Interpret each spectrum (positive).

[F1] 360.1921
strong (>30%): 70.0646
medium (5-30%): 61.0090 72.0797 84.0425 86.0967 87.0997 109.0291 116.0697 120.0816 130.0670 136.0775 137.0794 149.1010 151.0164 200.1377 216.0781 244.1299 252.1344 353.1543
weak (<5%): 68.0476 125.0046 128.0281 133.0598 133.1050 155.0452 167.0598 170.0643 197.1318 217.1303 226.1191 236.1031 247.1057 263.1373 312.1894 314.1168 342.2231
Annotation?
Ion formula probably C19H26N3O4+. May be an in-source fragment. Retention time: 536 s.
Annotated peaks: m/z 70.0646 C4H8N+; m/z 86.0967 C5H12N+; m/z 109.0291 C6H5O2+; m/z 120.0816 C8H10N+; m/z 197.1318 C15H17+; m/z 226.1191 C10H16N3O3+; m/z 236.1031 C11H14N3O3+; m/z 244.1299 C10H18N3O4+; m/z 252.1344 C12H18N3O3+

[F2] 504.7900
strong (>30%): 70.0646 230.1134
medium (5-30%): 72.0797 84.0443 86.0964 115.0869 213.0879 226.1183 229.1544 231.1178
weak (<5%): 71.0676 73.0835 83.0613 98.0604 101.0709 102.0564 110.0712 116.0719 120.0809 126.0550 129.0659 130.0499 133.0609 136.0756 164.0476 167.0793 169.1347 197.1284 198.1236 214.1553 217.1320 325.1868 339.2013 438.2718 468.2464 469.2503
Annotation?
Fragments with one fitting formula: 115.0869 C5H11N2O+, 86.0964 C5H12N+, 84.0443 C4H6NO+, 70.0646 C4H8N+. Possible markers: 70.0646 (proline immonium). Retention time: 535 s.

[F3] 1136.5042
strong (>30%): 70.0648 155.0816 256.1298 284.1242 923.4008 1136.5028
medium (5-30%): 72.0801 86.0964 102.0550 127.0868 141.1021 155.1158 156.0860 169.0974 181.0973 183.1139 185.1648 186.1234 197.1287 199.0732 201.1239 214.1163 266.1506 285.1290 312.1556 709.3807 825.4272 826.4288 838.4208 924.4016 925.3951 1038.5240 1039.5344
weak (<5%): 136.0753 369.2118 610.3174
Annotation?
Fragments with one fitting formula: 169.0974 C8H13N2O2+, 155.0816 C7H11N2O2+, 127.0868 C6H11N2O+, 102.0550 C4H8NO2+, 86.0964 C5H12N+, 72.0801 C4H10N+, 70.0648 C4H8N+. Possible markers: 86.0964 (leucine or isoleucine immonium), 70.0648 (proline immonium). Retention time: 533 s.

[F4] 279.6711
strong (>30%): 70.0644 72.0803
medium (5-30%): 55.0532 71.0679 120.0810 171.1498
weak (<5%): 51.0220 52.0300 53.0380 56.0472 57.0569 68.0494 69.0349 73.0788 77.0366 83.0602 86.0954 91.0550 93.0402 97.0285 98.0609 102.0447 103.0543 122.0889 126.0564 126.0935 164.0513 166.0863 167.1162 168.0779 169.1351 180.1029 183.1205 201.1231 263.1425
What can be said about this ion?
Fragments with one fitting formula: 72.0803 C4H10N+, 70.0644 C4H8N+. Possible markers: 70.0644 (proline immonium). Retention time: 536 s.

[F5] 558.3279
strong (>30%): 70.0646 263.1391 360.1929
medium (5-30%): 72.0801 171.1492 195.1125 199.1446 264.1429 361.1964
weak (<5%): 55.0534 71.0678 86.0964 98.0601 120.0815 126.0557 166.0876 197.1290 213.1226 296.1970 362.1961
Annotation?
[M+H]+ of C29H43N5O6; probably CC(C)C(N)C(=O)NC(C(=O)N1CCCC1C(=O)N1CCCC1C(=O)NC(Cc1ccccc1)C(=O)O)C(C)C or a near isomer. Likely class: Polypeptides. Retention time: 535 s.
Ranked candidates for C29H43N5O6 [M+H]+: 0.79 CC(C)C(N)C(=O)NC(C(=O)N1CCCC1C(=O)N1CCCC1C(=O)NC(Cc1ccccc1)C(=O)O)C(C)C; 0.21 not listed
Annotated peaks: m/z 70.0646 C4H8N+; m/z 72.0801 C4H10N+; m/z 126.0557 C6H8NO2+; m/z 171.1492 C9H19N2O+; m/z 195.1125 C10H15N2O2+; m/z 199.1446 C10H19N2O2+; m/z 263.1391 C14H19N2O3+; m/z 360.1929 C19H26N3O4+

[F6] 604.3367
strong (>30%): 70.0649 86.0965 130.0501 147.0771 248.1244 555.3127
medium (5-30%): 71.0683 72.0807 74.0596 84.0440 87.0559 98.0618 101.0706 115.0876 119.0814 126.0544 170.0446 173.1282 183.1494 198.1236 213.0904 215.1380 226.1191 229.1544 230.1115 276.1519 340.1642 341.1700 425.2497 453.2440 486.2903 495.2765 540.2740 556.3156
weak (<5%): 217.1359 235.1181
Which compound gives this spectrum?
Fragments with one fitting formula: 130.0501 C5H8NO3+, 119.0814 C4H11N2O2+, 101.0706 C4H9N2O+, 87.0559 C3H7N2O+, 86.0965 C5H12N+, 84.0440 C4H6NO+, 74.0596 C3H8NO+, 72.0807 C4H10N+, 70.0649 C4H8N+. Possible markers: 86.0965 (leucine or isoleucine immonium), 84.0440 (glutamate or glutamine fragment), 70.0649 (proline immonium). Retention time: 535 s.

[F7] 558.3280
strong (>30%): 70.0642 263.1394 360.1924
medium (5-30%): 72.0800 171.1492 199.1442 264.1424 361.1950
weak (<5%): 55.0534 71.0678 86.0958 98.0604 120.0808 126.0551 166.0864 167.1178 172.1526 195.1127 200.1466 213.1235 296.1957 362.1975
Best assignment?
[M+H]+ of C29H43N5O6; probably CC(C)C(N)C(=O)NC(C(=O)N1CCCC1C(=O)N1CCCC1C(=O)NC(Cc1ccccc1)C(=O)O)C(C)C or a near isomer. Likely class: Polypeptides. Retention time: 535 s.
Ranked candidates for C29H43N5O6 [M+H]+: 0.79 CC(C)C(N)C(=O)NC(C(=O)N1CCCC1C(=O)N1CCCC1C(=O)NC(Cc1ccccc1)C(=O)O)C(C)C; 0.21 not listed
Annotated peaks: m/z 72.0800 C4H10N+; m/z 171.1492 C9H19N2O+; m/z 195.1127 C10H15N2O2+; m/z 199.1442 C10H19N2O2+; m/z 263.1394 C14H19N2O3+; m/z 360.1924 C19H26N3O4+

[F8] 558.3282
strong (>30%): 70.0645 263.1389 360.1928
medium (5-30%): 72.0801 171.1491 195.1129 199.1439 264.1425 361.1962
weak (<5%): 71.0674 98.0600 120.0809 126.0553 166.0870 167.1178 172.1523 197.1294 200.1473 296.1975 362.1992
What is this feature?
[M+H]+ of C29H43N5O6; probably CC(C)C(N)C(=O)NC(C(=O)N1CCCC1C(=O)N1CCCC1C(=O)NC(Cc1ccccc1)C(=O)O)C(C)C or a near isomer. Likely class: Polypeptides. Retention time: 537 s.
Ranked candidates for C29H43N5O6 [M+H]+: 0.79 CC(C)C(N)C(=O)NC(C(=O)N1CCCC1C(=O)N1CCCC1C(=O)NC(Cc1ccccc1)C(=O)O)C(C)C; 0.21 not listed
Annotated peaks: m/z 70.0645 C4H8N+; m/z 72.0801 C4H10N+; m/z 126.0553 C6H8NO2+; m/z 171.1491 C9H19N2O+; m/z 195.1129 C10H15N2O2+; m/z 199.1439 C10H19N2O2+; m/z 263.1389 C14H19N2O3+; m/z 360.1928 C19H26N3O4+

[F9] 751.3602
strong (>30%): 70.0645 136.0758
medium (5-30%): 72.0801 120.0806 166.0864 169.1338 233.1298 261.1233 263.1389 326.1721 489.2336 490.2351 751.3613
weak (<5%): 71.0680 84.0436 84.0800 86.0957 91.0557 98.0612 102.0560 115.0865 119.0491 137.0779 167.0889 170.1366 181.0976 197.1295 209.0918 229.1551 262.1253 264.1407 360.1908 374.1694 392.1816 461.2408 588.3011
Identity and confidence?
Fragments with one fitting formula: 169.1338 C9H17N2O+, 136.0758 C8H10NO+, 120.0806 C8H10N+, 72.0801 C4H10N+, 70.0645 C4H8N+. Possible markers: 136.0758 (tyrosine immonium), 70.0645 (proline immonium). Retention time: 536 s.

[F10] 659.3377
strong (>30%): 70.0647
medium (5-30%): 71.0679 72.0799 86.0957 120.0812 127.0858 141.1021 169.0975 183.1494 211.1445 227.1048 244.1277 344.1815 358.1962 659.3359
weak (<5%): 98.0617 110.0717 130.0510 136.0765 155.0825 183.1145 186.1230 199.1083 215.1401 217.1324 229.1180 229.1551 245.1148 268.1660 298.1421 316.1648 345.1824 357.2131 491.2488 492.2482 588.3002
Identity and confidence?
Ion C32H47N6O9+, likely [M+H]+ of C32H46N6O9; structure open. A better scan would help confirm this. Retention time: 535 s.
Ranked candidates for C32H46N6O9 [M+H]+: 0.17 CC(N)C(=O)N1CCCC1C(=O)NC(Cc1ccccc1)C(=O)N1CCCC1C(=O)NC(CCC(=O)O)C(=O)NC(C(=O)O)C(C)C (in silico); 0.83 not listed
Annotated peaks: m/z 70.0647 C4H8N+; m/z 72.0799 C4H10N+; m/z 86.0957 C5H12N+; m/z 120.0812 C8H10N+; m/z 127.0858 C6H11N2O+; m/z 136.0765 C8H10NO+; m/z 141.1021 C7H13N2O+; m/z 155.0825 C7H11N2O2+; m/z 169.0975 C8H13N2O2+; m/z 183.1494 C10H19N2O+; m/z 211.1445 C11H19N2O2+; m/z 227.1048 C11H11N6+; m/z 229.1551 C11H21N2O3+; m/z 316.1648 C17H22N3O3+; m/z 344.1815 C15H26N3O6+; m/z 659.3359 precursor

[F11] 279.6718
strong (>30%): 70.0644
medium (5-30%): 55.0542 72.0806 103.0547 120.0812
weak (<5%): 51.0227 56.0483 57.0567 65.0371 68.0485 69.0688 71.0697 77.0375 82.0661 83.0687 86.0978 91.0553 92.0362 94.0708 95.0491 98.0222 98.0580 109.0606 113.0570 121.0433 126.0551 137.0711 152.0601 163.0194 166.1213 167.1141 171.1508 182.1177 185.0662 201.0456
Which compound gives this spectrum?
Fragments with one fitting formula: 72.0806 C4H10N+, 70.0644 C4H8N+, 55.0542 C4H7+. Possible markers: 70.0644 (proline immonium). Retention time: 535 s.

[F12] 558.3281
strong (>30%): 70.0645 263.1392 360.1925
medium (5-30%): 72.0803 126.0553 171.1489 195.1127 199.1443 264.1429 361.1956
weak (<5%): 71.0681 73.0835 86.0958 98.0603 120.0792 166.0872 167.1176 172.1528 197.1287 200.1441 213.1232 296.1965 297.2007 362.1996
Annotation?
[M+H]+ of C29H43N5O6; probably CC(C)C(N)C(=O)NC(C(=O)N1CCCC1C(=O)N1CCCC1C(=O)NC(Cc1ccccc1)C(=O)O)C(C)C or a near isomer. Likely class: Polypeptides. Retention time: 534 s.
Ranked candidates for C29H43N5O6 [M+H]+: 0.79 CC(C)C(N)C(=O)NC(C(=O)N1CCCC1C(=O)N1CCCC1C(=O)NC(Cc1ccccc1)C(=O)O)C(C)C; 0.21 not listed
Annotated peaks: m/z 70.0645 C4H8N+; m/z 72.0803 C4H10N+; m/z 126.0553 C6H8NO2+; m/z 171.1489 C9H19N2O+; m/z 195.1127 C10H15N2O2+; m/z 199.1443 C10H19N2O2+; m/z 263.1392 C14H19N2O3+; m/z 360.1925 C19H26N3O4+

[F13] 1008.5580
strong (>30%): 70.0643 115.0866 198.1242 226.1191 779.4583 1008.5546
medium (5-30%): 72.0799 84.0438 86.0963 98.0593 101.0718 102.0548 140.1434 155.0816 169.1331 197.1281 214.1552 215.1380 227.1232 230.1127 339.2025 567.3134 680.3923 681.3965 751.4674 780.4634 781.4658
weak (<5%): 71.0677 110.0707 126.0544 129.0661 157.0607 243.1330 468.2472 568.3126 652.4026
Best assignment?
Fragments with one fitting formula: 155.0816 C7H11N2O2+, 140.1434 C9H18N+, 115.0866 C5H11N2O+, 102.0548 C4H8NO2+, 101.0718 C4H9N2O+, 86.0963 C5H12N+, 84.0438 C4H6NO+. Possible markers: 86.0963 (leucine or isoleucine immonium), 84.0438 (glutamate or glutamine fragment). Retention time: 536 s.

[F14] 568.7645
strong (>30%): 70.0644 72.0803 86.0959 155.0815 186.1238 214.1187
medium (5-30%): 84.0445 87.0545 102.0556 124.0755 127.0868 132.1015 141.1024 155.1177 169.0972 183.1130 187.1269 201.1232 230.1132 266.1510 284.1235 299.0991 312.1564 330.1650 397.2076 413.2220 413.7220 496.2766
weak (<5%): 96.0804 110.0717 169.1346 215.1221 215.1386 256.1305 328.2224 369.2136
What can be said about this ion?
Fragments with one fitting formula: 141.1024 C7H13N2O+, 127.0868 C6H11N2O+, 102.0556 C4H8NO2+, 86.0959 C5H12N+, 84.0445 C4H6NO+, 72.0803 C4H10N+, 70.0644 C4H8N+. Possible markers: 86.0959 (leucine or isoleucine immonium), 70.0644 (proline immonium). Retention time: 535 s.

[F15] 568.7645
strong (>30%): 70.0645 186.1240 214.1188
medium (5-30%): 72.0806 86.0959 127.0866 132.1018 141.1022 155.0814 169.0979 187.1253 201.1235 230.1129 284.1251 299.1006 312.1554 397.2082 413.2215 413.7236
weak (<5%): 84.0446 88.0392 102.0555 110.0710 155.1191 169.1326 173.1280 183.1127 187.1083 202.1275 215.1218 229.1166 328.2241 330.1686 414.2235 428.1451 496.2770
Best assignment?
Fragments with one fitting formula: 127.0866 C6H11N2O+, 86.0959 C5H12N+, 72.0806 C4H10N+, 70.0645 C4H8N+. Possible markers: 86.0959 (leucine or isoleucine immonium), 70.0645 (proline immonium). Retention time: 536 s.

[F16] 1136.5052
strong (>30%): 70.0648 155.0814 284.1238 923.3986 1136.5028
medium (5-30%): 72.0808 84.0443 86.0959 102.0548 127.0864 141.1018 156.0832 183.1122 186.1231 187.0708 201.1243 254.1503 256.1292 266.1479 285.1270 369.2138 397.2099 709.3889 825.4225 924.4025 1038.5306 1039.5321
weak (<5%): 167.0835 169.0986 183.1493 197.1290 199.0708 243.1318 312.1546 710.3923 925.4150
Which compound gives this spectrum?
Losses from the precursor: H3PO4 to 1038.5306. Fragments with one fitting formula: 102.0548 C4H8NO2+, 86.0959 C5H12N+, 84.0443 C4H6NO+, 72.0808 C4H10N+, 70.0648 C4H8N+. Possible markers: 86.0959 (leucine or isoleucine immonium), 70.0648 (proline immonium). Retention time: 534 s.

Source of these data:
Source: Pseudomonas aeruginosa
Instrument: timsTOF Pro
Time: grown to OD600 about 2
Method: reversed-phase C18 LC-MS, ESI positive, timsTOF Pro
Extract: methanol
Medium: LB medium
Material: bacterial cell pellet
Strain: isolate Psae1439
Study: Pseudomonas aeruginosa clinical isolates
